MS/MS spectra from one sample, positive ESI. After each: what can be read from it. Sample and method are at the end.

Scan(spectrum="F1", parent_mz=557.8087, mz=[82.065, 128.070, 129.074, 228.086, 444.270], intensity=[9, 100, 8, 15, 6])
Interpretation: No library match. No formula scored well. Small ions: 128.070 C6H10NO2+, 82.065 C5H8N+. RT 533 s.

Scan(spectrum="F2", parent_mz=511.2787, mz=[70.065, 86.096, 88.039, 107.049, 109.101, 112.087, 139.086, 145.064, 165.065, 166.049, 170.191, 183.075, 229.158, 346.175, 493.270, 511.278], intensity=[4, 4, 6, 7, 6, 5, 6, 5, 7, 8, 7, 14, 5, 6, 8, 100], label=["C4H8N+", "C5H12N+", "C3H6NO2+", "C7H7O+", "C8H13+", "", "C7H11N2O+", "C10H9O+", "C8H9N2O2+", "C8H8NO3+", "C11H24N+", "C8H11N2O3+", "C16H21O+", "", "C29H37N2O5+ (H2O lost)", "C29H39N2O6+ precursor"])
Interpretation: Likely formula C29H38N2O6 ([M+H]+, ion C29H39N2O6+). This scan alone may not settle the call. Confidence 0.82. RT 538 s.

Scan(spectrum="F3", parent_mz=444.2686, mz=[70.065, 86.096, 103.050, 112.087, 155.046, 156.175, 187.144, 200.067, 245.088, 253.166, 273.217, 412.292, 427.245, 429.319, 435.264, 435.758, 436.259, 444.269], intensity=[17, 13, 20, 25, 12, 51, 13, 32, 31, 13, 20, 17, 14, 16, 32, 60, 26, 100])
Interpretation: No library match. No formula scored well. Small ions: 156.175 C10H22N+, 155.046 C6H7N2O3+, 112.087 C5H10N3+, 103.050 C3H7N2O2+, 86.096 C5H12N+, 70.065 C4H8N+. RT 543 s.

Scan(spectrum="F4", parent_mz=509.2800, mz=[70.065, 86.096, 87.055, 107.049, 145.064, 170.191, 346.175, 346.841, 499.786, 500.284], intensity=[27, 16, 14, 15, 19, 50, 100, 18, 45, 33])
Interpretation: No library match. No formula scored well. Small ions: 170.191 C11H24N+, 107.049 C7H7O+, 87.055 C3H7N2O+, 86.096 C5H12N+, 70.065 C4H8N+. RT 548 s.

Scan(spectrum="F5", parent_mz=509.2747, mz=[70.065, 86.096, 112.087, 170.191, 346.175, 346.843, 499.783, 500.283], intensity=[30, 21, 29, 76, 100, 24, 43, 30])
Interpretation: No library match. No formula scored well. Small ions: 112.087 C5H10N3+, 86.096 C5H12N+, 70.065 C4H8N+. RT 550 s.

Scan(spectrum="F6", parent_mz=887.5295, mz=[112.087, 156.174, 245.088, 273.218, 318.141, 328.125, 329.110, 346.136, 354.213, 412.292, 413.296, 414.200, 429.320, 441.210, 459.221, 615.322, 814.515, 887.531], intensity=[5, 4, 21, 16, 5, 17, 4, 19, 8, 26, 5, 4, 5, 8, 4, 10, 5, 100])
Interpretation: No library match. No formula scored well. Small ions: 112.087 C5H10N3+. RT 553 s.

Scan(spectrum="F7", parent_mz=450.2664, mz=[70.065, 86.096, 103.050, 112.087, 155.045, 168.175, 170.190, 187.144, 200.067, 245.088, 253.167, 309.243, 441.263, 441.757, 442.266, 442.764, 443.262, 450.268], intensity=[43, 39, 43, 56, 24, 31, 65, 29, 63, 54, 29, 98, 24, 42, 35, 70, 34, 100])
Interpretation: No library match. No formula scored well. Small ions: 170.190 C11H24N+, 168.175 C11H22N+, 155.045 C6H7N2O3+, 112.087 C5H10N3+, 103.050 C3H7N2O2+, 86.096 C5H12N+, 70.065 C4H8N+. RT 560 s.

Scan(spectrum="F8", parent_mz=481.2563, mz=[81.070, 83.085, 93.069, 95.086, 98.984, 109.101, 155.010, 173.021, 309.242, 310.245], intensity=[13, 5, 4, 18, 12, 9, 5, 5, 100, 16], label=["C6H9+", "C6H11+", "C7H9+", "C7H11+", "H4O4P+", "C8H13+", "C3H8O5P+", "C3H10O6P+", "C19H33O3+ (C3H9O6P lost)", ""])
Interpretation: Likely the lipid LPG 16:2 (C22H41O9P, [M+H]+). Confidence 0.88. RT 562 s.

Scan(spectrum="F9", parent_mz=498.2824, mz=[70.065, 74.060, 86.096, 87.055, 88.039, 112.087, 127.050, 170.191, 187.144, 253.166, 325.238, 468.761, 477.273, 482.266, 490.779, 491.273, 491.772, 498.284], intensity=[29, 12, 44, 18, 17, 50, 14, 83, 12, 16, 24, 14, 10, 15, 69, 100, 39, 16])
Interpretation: The ion is C22H45NO9P+. This ion alone may not settle the call. Some main peaks are unassigned, so the spectrum may be mixed. RT 562 s.

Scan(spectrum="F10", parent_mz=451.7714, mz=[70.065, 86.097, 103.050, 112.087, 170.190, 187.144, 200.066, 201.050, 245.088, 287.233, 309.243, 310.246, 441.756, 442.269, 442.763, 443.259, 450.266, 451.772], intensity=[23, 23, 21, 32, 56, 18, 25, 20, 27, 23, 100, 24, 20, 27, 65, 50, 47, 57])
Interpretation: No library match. No formula scored well. Small ions: 170.190 C11H24N+, 112.087 C5H10N3+, 103.050 C3H7N2O2+, 86.097 C5H12N+, 70.065 C4H8N+. RT 563 s.

Scan(spectrum="F11", parent_mz=468.2727, mz=[67.054, 79.054, 81.070, 83.085, 91.054, 93.070, 95.086, 109.101, 119.086, 123.117, 133.101, 147.117, 278.248, 309.242, 310.247, 432.252, 450.261, 451.265], intensity=[4, 4, 14, 5, 5, 5, 18, 9, 5, 5, 5, 4, 7, 100, 19, 5, 30, 7], label=["C5H7+", "C6H7+", "C6H9+", "C6H11+", "C7H7+", "C7H9+", "C7H11+", "C8H13+", "C9H11+", "C9H15+", "C10H13+", "C11H15+", "C18H32NO+ (C3H11O7P lost)", "C19H33O3+ (C2H10NO5P lost)", "", "C21H39NO6P+ (2 H2O lost)", "C21H41NO7P+ (H2O lost)", ""])
Interpretation: A weak lead: LPE 16:1;O, C21H42NO8P, [M+H]+. Confidence 0.59. RT 566 s.

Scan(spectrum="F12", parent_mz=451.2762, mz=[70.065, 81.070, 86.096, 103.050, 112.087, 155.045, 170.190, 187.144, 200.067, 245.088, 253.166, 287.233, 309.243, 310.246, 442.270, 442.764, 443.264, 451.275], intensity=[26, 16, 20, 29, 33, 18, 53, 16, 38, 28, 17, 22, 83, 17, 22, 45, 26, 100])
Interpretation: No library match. No formula scored well. Small ions: 170.190 C11H24N+, 155.045 C6H7N2O3+, 112.087 C5H10N3+, 103.050 C3H7N2O2+, 86.096 C5H12N+, 81.070 C6H9+, 70.065 C4H8N+. RT 571 s.

Scan(spectrum="F13", parent_mz=321.2535, mz=[82.065, 94.065, 178.147, 220.170, 238.180, 321.254], intensity=[13, 28, 5, 18, 16, 100], label=["C5H8N+", "C6H8N+", "C11H18N2+•", "C14H22NO+ (C5H11NO lost)", "C14H24NO2+ (C5H9N lost)", "C19H33N2O2+ precursor"])
Interpretation: Ion formula probably C19H33N2O2+. Confidence 0.82. RT 577 s.

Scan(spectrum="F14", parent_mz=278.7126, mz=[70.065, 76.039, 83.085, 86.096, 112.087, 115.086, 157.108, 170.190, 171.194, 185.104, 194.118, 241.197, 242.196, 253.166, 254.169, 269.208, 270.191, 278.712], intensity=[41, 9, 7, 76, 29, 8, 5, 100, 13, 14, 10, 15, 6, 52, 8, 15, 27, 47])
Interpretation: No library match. No formula scored well. Small ions: 76.039 C2H6NO2+, 70.065 C4H8N+. RT 579 s.

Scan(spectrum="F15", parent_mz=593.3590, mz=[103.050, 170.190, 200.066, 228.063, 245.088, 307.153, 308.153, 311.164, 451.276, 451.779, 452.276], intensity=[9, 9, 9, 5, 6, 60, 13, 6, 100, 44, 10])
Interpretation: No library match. No formula scored well. Small ions: 170.190 C11H24N+, 103.050 C3H7N2O2+. RT 586 s.

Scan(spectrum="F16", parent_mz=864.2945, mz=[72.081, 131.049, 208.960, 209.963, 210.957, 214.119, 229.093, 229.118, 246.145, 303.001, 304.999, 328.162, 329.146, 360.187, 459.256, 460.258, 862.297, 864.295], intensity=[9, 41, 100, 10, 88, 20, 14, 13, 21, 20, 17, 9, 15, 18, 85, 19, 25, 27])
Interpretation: Ion formula probably C38H53BrN7O11+. The selected precursor is its M+2 isotope peak. Confidence 0.63. RT 586 s.

Scan(spectrum="F17", parent_mz=527.3553, mz=[70.065, 83.085, 95.061, 112.087, 115.086, 142.159, 143.163, 149.133, 167.143, 224.139, 227.138, 241.165, 242.174, 269.161, 527.353], intensity=[12, 5, 14, 24, 11, 50, 5, 5, 8, 13, 5, 10, 7, 7, 100], label=["C4H8N+", "C6H11+", "C5H7N2+", "C5H10N3+", "C5H11N2O+", "C9H20N+", "", "C11H17+", "C11H19O+", "C11H18N3O2+", "C9H17N5O2+•", "C11H21N4O2+", "C13H24NO3+", "C12H21N4O3+", "C25H47N6O6+ precursor"])
Interpretation: Ion formula probably C25H47N6O6+. Confidence 0.66. RT 596 s.

Scan(spectrum="F18", parent_mz=482.2878, mz=[79.054, 81.070, 83.085, 91.054, 93.070, 95.085, 105.070, 109.101, 119.085, 121.101, 123.116, 133.101, 147.117, 292.264, 323.258, 324.261, 464.277, 465.280], intensity=[5, 18, 8, 5, 7, 17, 4, 11, 5, 4, 5, 7, 5, 5, 100, 16, 29, 6], label=["C6H7+", "C6H9+", "C6H11+", "C7H7+", "C7H9+", "C7H11+", "C8H9+", "C8H13+", "C9H11+", "C9H13+", "C9H15+", "C10H13+", "C11H15+", "C19H34NO+ (C3H11O7P lost)", "C20H35O3+ (C2H10NO5P lost)", "", "C22H43NO7P+ (H2O lost)", ""])
Interpretation: A weak lead: LPE 17:1;O, C22H44NO8P, [M+H]+. Confidence 0.68. RT 600 s.

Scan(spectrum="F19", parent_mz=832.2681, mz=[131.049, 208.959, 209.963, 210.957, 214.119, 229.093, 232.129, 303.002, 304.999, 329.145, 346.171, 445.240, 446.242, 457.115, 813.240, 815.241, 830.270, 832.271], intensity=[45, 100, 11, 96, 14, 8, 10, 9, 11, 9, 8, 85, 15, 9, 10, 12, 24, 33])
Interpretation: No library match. No formula scored well. Precursor loses NH3 to 815.241. RT 602 s.

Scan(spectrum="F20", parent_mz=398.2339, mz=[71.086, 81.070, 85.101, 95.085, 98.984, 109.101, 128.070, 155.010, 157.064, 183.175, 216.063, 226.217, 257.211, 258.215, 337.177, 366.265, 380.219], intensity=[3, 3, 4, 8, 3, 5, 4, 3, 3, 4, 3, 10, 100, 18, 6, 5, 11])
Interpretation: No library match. Candidate ion formulas, none certain: C24H32NO4+ (63% of fragment height). Small ions: 95.085 C7H11+. RT 607 s.

Scan(spectrum="F21", parent_mz=541.3707, mz=[70.065, 76.039, 95.060, 97.101, 112.087, 115.086, 156.175, 157.178, 163.148, 181.159, 224.139, 226.155, 227.139, 241.166, 256.191, 269.161, 273.217, 541.369], intensity=[18, 4, 17, 4, 29, 11, 65, 6, 4, 8, 17, 6, 7, 14, 5, 8, 5, 100], label=["C4H8N+", "C2H6NO2+", "C5H7N2+", "C7H13+", "C5H10N3+", "C5H11N2O+", "C10H22N+", "", "C12H19+", "C12H21O+", "C11H18N3O2+", "C11H20N3O2+", "C11H19N2O3+", "C11H21N4O2+", "C14H26NO3+", "C12H21N4O3+", "C14H29N2O3+", "C26H49N6O6+ precursor"])
Interpretation: Ion formula probably C26H49N6O6+. Confidence 0.64. RT 611 s.

Scan(spectrum="F22", parent_mz=273.1887, mz=[81.069, 83.086, 97.101, 245.193, 273.188], intensity=[5, 9, 6, 9, 100], label=["C6H9+ (C9H20O2S lost)", "C6H11+ (C9H18O2S lost)", "C7H13+ (C8H16O2S lost)", "C14H29OS+ (CO lost)", "C15H29O2S+ precursor"])
Interpretation: Ion formula probably C15H29O2S+. This ion alone may not settle the call. Confidence 0.54. RT 617 s.

Scan(spectrum="F23", parent_mz=792.3931, mz=[107.049, 129.070, 131.049, 132.052, 133.065, 157.065, 158.071, 214.119, 223.112, 246.146, 251.107, 252.110, 405.218, 459.256, 460.259, 775.365, 776.366, 792.391], intensity=[52, 9, 74, 8, 17, 100, 25, 11, 7, 7, 88, 13, 9, 67, 16, 13, 7, 55], label=["C7H7O+", "C10H9+", "C9H7O+", "", "C9H9O+", "C11H9O+", "C9H8N3+", "C9H16N3O3+", "C16H15O+", "", "C17H15O2+", "", "", "C19H35N6O7+", "", "C40H51N6O10+ (NH3 lost)", "", "C40H54N7O10+ precursor"])
Interpretation: Tentatively Alterochromide B, CCC(C)C1NC(=O)C(CC(N)=O)NC(=O)C(CC(N)=O)NC(=O)C(C(C)C)NC(=O)C(NC(=O)C=CC=CC=CC=CC=Cc2ccc(O)cc2)C(C)OC1=O or a related isomer (C40H53N7O10, [M+H]+). Class: Peptidomimetics. Confidence 0.50. RT 620 s.

Scan(spectrum="F24", parent_mz=858.3008, mz=[86.096, 131.049, 208.959, 209.963, 210.957, 228.134, 229.093, 229.117, 246.145, 303.001, 342.176, 343.161, 471.127, 473.271, 474.274, 841.273, 843.273, 858.301], intensity=[19, 39, 100, 9, 64, 16, 11, 10, 12, 11, 8, 12, 8, 88, 17, 10, 9, 36], label=["C5H12N+", "C9H7O+", "C9H6BrO+", "", "", "C10H18N3O3+", "", "C10H17N2O4+", "C10H20N3O4+", "C15H12BrO2+", "", "", "", "", "", "", "", "C39H53BrN7O10+ precursor"])
Interpretation: Likely formula C39H52BrN7O10 ([M+H]+, ion C39H53BrN7O10+). Confidence 0.80. RT 633 s.
Candidates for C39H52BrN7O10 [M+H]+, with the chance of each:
CCC(C)C1NC(=O)C(NC(=O)C=CC=CC=CC=Cc2ccc(O)c(Br)c2)C(C)OC(=O)C(CC(C)C)NC(=O)C(CC(N)=O)NC(=O)C(CC(N)=O)NC1=O (in silico): 0.08
CCC(C)C1NC(=O)C(NC(=O)C=CC=CC=CC=Cc2ccc(O)c(Br)c2)C(C)OC(=O)C(C(C)CC)NC(=O)C(CC(N)=O)NC(=O)C(CC(N)=O)NC1=O (in silico): 0.06
not listed: 0.86

Scan(spectrum="F25", parent_mz=426.2614, mz=[81.070, 83.085, 109.101, 121.101, 254.247, 255.251, 283.226, 284.230], intensity=[1, 2, 1, 1, 100, 17, 21, 7], label=["", "", "", "", "C16H32NO+ (C3H9O6P lost)", "", "C17H31O3+ (C2H10NO4P lost)", ""])
Interpretation: Likely formula C19H40NO7P ([M+H]+, ion C19H41NO7P+). Confidence 0.81. RT 634 s.
Candidates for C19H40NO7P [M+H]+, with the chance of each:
GP-NAE 14:0, CCCCCCCCCCCCCC(=O)NCCOP(=O)(O)OCC(O)CO: 0.43
not listed: 0.57

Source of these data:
Source: Pseudoalteromonas
Acquired on: impact II
Sample metadata: extract: dried (lyophilized) material; material: bacterial culture from coral isolate
